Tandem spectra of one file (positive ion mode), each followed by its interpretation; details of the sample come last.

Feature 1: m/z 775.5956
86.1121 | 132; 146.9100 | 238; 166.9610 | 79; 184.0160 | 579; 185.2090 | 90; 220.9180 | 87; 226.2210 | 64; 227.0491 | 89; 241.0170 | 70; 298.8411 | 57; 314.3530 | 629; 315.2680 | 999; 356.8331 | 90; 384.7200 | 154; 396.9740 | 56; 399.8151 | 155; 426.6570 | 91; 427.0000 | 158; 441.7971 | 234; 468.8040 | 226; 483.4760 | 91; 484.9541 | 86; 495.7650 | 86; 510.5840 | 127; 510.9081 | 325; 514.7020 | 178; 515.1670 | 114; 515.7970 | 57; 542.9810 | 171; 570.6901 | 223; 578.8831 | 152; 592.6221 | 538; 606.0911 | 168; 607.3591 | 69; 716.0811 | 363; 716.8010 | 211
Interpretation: Likely the lipid PC 34:2 (C42H80NO8P, [M+NH4]+). Much of the strong signal is not assigned to this ion. Elutes at 53.7 min.

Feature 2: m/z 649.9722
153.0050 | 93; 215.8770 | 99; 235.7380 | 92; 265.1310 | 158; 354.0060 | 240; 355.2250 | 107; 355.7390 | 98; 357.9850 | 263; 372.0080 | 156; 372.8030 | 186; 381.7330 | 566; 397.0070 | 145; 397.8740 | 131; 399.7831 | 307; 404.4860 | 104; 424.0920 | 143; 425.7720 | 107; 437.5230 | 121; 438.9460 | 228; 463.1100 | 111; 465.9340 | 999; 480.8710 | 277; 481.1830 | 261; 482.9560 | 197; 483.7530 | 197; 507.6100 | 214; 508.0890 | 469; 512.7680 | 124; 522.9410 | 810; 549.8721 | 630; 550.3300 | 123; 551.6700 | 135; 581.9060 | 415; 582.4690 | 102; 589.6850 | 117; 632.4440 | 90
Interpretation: Reads as inorganic or metal-containing ion. Estimated probability 0.65. Elutes at 53.7 min.

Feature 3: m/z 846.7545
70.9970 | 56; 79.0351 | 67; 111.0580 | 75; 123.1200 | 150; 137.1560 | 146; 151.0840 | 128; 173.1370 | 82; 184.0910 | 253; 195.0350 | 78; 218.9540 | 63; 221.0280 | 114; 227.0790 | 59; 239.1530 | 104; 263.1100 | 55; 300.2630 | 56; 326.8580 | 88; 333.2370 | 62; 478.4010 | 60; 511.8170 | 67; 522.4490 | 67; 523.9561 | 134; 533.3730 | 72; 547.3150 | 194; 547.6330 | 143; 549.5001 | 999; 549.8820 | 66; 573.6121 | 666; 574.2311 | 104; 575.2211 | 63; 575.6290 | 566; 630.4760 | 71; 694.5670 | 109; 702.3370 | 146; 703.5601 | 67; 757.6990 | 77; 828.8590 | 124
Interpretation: Tentative composition C53H100NO6+. Much of the strong signal is not assigned to this ion. Elutes at 53.7 min.

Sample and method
Organism or sample type: Homo sapiens
Instrument: Orbitrap Eclipse
Method: MS/MS in quadrupole linear ion trap
Material: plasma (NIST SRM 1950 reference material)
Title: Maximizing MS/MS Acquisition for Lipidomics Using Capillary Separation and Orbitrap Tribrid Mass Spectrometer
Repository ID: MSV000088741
